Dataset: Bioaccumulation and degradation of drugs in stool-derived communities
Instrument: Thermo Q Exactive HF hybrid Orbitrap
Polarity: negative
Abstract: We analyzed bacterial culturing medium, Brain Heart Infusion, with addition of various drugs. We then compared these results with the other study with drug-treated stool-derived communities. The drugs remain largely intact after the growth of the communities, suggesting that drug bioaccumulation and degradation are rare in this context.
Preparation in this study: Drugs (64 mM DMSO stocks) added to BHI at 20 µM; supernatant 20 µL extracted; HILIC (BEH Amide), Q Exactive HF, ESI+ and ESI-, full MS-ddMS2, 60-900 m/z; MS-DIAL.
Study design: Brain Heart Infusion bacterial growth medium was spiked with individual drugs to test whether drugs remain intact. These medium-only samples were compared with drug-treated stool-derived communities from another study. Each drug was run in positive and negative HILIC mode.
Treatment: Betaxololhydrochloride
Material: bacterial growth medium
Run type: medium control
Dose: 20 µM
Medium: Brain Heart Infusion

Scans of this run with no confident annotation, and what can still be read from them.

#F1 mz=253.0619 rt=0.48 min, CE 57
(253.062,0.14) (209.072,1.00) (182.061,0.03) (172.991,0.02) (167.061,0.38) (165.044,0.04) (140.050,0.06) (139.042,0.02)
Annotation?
Precursor loses CO2 to 209.072, C3H2O3 to 167.061. Fragment formulas: 209.072 C13H9N2O-, 167.061 C11H7N2-, 140.050 C10H6N-. Tentatively 9H-Pyrido(3,4-b)indole-3-carboxylic acid, 1-acetyl-, CC(=O)c1nc(C(=O)O)cc2c1[nH]c1ccccc12 (C14H10N2O3, [M-H]-). Class: Harmala alkaloids. (p = 0.65).
Chance of each structure for C14H10N2O3 [M-H]-: 9H-Pyrido(3,4-b)indole-3-carboxylic acid, 1-acetyl-, CC(=O)c1nc(C(=O)O)cc2c1[nH]c1ccccc12 65%; 1-acetylpyrido[3,4-b]indole-1-carboxylic acid, CC(=O)C1(C(=O)O)N=CC=C2C1=Nc1ccccc12 6%; 6-acetyl-9H-pyrido[3,4-b]indole-3-carboxylic acid, CC(=O)c1ccc2[nH]c3cnc(C(=O)O)cc3c2c1 3%; not listed 26%

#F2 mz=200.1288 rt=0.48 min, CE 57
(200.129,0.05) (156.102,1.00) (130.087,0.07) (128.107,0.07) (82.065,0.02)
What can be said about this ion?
Fragments: 156.102 C8H14NO2-, 130.087 C6H12NO2-, 128.107 C7H14NO-. Likely formula C10H19NO3 ([M-H]-, ion C10H18NO3-). Class: Carboxylic acids and derivatives. (p = 0.87) The spectrum may be mixed.

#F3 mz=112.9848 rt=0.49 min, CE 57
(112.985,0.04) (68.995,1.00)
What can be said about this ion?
Precursor loses CO2 to 68.995. Likely Trifluoroacetic acid, O=C(O)C(F)(F)F (C2HF3O2, [M-H]-). Class: Carboxylic acids and derivatives. This scan alone may not settle the call. (p = 0.77).
Chance of each structure for C2HF3O2 [M-H]-: Trifluoroacetic acid, O=C(O)C(F)(F)F 77%; not listed 23%

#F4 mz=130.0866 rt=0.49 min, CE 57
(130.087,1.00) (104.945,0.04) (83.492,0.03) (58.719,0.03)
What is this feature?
Ion formula probably C6H12NO2-. This scan alone may not settle the call.

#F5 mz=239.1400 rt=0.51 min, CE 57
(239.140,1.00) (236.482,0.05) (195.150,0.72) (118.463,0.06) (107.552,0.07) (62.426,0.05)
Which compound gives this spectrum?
Precursor loses CO2 to 195.150. Ion formula probably C12H19N2O3-. This scan alone may not settle the call. (p = 0.82)

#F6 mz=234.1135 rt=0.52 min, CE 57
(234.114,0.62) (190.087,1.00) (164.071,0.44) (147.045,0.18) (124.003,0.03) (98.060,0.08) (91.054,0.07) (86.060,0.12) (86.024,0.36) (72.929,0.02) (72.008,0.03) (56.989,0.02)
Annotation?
Peaks explained: 190.087 C11H12NO2-, 164.071 C9H10NO2-, 86.024 C3H4NO2-. Likely Phe-C4:0, CCCC(=O)NC(Cc1ccccc1)C(=O)O (C13H17NO3, [M-H]-). (p = 0.75) The spectrum may be mixed.
Chance of each structure for C13H17NO3 [M-H]-: Phe-C4:0, CCCC(=O)NC(Cc1ccccc1)C(=O)O 75%; 2-(2-methylpropanoylamino)-3-phenylpropanoic acid, CC(C)C(=O)NC(Cc1ccccc1)C(=O)O 10%; not listed 15%

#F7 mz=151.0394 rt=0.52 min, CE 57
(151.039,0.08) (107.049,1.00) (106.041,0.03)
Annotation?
Precursor loses CO2 to 107.049. Likely formula C8H8O3 ([M-H]-, ion C8H7O3-). Class: Benzene and substituted derivatives. (p = 0.87).
Chance of each structure for C8H8O3 [M-H]-: 2-Hydroxyphenylacetic acid, O=C(O)Cc1ccccc1O 28%; 4-hydroxy-3-methylbenzoic acid, Cc1cc(C(=O)O)ccc1O 8%; 3-Methylsalicylic acid, Cc1cccc(C(=O)O)c1O 7%; 6-Methylsalicylic acid, Cc1cccc(O)c1C(=O)O 6%; 5-Methylsalicylic acid, Cc1ccc(O)c(C(=O)O)c1 4%; not listed 47%

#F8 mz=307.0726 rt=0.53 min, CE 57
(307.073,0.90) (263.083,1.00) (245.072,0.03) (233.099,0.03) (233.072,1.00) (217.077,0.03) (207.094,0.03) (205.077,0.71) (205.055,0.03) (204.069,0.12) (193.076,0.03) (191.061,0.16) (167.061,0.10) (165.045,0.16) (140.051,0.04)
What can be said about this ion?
Precursor loses CO2 to 263.083, C2H2O3 to 233.072. Peaks explained: 263.083 C16H11N2O2-, 233.072 C15H9N2O-. Likely Flazin, O=C(O)c1cc2c([nH]c3ccccc32)c(-c2ccc(CO)o2)n1 (C17H12N2O4, [M-H]-). Class: Harmala alkaloids. (p = 0.75).
Chance of each structure for C17H12N2O4 [M-H]-: Flazin, O=C(O)c1cc2c([nH]c3ccccc32)c(-c2ccc(CO)o2)n1 75%; not listed 25%

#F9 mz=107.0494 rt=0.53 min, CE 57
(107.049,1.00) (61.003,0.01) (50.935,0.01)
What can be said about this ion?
Ion formula probably C7H7O-. Possibly formed in the source.

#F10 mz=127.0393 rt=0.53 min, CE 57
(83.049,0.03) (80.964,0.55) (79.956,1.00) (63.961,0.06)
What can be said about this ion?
Likely inorganic or metal-containing ion. (p = 0.80) The spectrum may be mixed.

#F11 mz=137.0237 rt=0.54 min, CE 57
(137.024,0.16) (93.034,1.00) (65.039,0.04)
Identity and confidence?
Precursor loses CO2 to 93.034. Tentatively Salicylic acid, O=C(O)c1ccccc1O (C7H6O3, [M-H]-). (p = 0.54).
Chance of each structure for C7H6O3 [M-H]-: Salicylic acid, O=C(O)c1ccccc1O 54%; 4-Hydroxybenzoic acid, O=C(O)c1ccc(O)cc1 13%; 5-oxocyclohexa-1,3-diene-1-carboxylic acid, O=C1C=CC=C(C(=O)O)C1 4%; not listed 29%

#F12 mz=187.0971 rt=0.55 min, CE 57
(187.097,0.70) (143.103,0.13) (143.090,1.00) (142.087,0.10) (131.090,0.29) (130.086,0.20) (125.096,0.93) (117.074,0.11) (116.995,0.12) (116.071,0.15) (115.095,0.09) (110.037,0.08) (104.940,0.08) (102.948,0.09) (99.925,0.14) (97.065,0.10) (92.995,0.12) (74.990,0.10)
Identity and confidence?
Peaks explained: 125.096 C8H13O-, 97.065 C6H9O-. The ion is C9H15O4-. Some main peaks are unassigned, so the spectrum may be mixed. The spectrum may be mixed.

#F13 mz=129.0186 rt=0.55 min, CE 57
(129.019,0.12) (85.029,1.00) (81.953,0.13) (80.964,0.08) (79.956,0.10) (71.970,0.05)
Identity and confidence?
Precursor loses CO2 to 85.029. Likely formula C5H6O4 ([M-H]-, ion C5H5O4-). (p = 0.81).
Chance of each structure for C5H6O4 [M-H]-: Citraconic acid, CC(=CC(=O)O)C(=O)O 11%; Itaconic acid, C=C(CC(=O)O)C(=O)O 7%; 2-(4-oxooxetan-2-yl)acetic acid, O=C(O)CC1CC(=O)O1 5%; 3-acetyloxirane-2-carboxylic acid, CC(=O)C1OC1C(=O)O 3%; not listed 74%

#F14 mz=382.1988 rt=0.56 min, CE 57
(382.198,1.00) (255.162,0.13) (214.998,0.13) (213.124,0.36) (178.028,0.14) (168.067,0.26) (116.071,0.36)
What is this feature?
Likely formula C18H29N3O6 ([M-H]-, ion C18H28N3O6-). This scan alone may not settle the call. (p = 0.92)

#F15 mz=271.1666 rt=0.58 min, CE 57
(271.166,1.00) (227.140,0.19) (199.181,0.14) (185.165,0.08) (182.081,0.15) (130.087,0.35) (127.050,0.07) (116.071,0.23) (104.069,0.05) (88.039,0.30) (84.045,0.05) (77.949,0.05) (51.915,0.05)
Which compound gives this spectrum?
Fragments: 227.140 C11H19N2O3-, 130.087 C6H12NO2-, 116.071 C5H10NO2-, 88.039 C3H6NO2-. Ion formula probably C13H23N2O4-. Class: Carboxylic acids and derivatives. (p = 0.83) The spectrum may be mixed.
Chance of each structure for C13H24N2O4 [M-H]-: CC(=O)NC(C(=O)NC(CC(C)C)C(=O)O)C(C)C 7%; CC(=O)NC(CC(C)C)C(=O)NC(C(=O)O)C(C)C 5%; not listed 88%

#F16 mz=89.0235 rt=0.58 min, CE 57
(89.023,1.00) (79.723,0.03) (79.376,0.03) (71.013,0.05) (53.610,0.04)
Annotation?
Precursor loses H2O to 71.013. The ion is C3H5O3-. This scan alone may not settle the call.

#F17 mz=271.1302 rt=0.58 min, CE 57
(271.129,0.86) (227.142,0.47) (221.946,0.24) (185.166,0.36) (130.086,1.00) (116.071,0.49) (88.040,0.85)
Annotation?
Ranked ion formulas (unconfirmed): C12H19N2O5- (score 0.16, explains 60%). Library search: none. The spectrum may be mixed.

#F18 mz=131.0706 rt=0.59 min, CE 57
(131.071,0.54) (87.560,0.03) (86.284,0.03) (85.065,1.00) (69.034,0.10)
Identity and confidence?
Precursor loses CH2O2 to 85.065. Main product ions: 85.065 C5H9O-, 69.034 C4H5O-. The ion is C6H11O3-. Class: Fatty Acyls. (p = 1.00)

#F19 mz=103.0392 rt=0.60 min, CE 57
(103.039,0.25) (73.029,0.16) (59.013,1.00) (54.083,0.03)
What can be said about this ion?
Precursor loses CH2O to 73.029. Fragments: 73.029 C3H5O2-, 59.013 C2H3O2-. Ion formula probably C4H7O3-. (p = 0.85)

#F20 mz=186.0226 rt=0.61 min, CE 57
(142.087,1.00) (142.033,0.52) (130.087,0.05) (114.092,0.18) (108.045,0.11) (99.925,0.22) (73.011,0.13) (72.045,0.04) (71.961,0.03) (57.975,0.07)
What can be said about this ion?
Precursor loses CO2 to 142.033. Fragments: 142.033 C6H8NOS-, 108.045 C6H6NO-, 73.011 C3H5S-, 57.975 CNS-. Ion formula probably C7H8NO3S-. Some main peaks are unassigned, so the spectrum may be mixed. The spectrum may be mixed.

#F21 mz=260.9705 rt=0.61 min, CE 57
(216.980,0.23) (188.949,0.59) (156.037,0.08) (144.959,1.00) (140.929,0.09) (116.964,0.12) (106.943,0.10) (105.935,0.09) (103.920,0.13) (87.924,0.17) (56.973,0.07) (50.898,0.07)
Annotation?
Likely inorganic or metal-containing ion. (p = 0.80)

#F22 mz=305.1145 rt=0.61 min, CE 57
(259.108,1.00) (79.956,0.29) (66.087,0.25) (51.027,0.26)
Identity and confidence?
Precursor loses CH2O2 to 259.108. Ion formula probably C15H17N2O5-. (p = 0.54)

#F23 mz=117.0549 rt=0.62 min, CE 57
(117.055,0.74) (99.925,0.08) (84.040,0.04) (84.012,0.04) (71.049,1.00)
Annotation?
Precursor loses CH2O2 to 71.049. The ion is C5H9O3-. This scan alone may not settle the call. (p = 0.98)

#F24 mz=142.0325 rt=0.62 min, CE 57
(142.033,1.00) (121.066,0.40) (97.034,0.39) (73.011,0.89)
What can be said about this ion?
Ion formula probably C6H8NOS-. This scan alone may not settle the call. (p = 0.87)

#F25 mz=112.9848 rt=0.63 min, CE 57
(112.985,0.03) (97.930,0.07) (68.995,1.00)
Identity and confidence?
Precursor loses CO2 to 68.995. Likely Trifluoroacetic acid, O=C(O)C(F)(F)F (C2HF3O2, [M-H]-). Class: Carboxylic acids and derivatives. (p = 0.82).
Chance of each structure for C2HF3O2 [M-H]-: Trifluoroacetic acid, O=C(O)C(F)(F)F 82%; not listed 18%
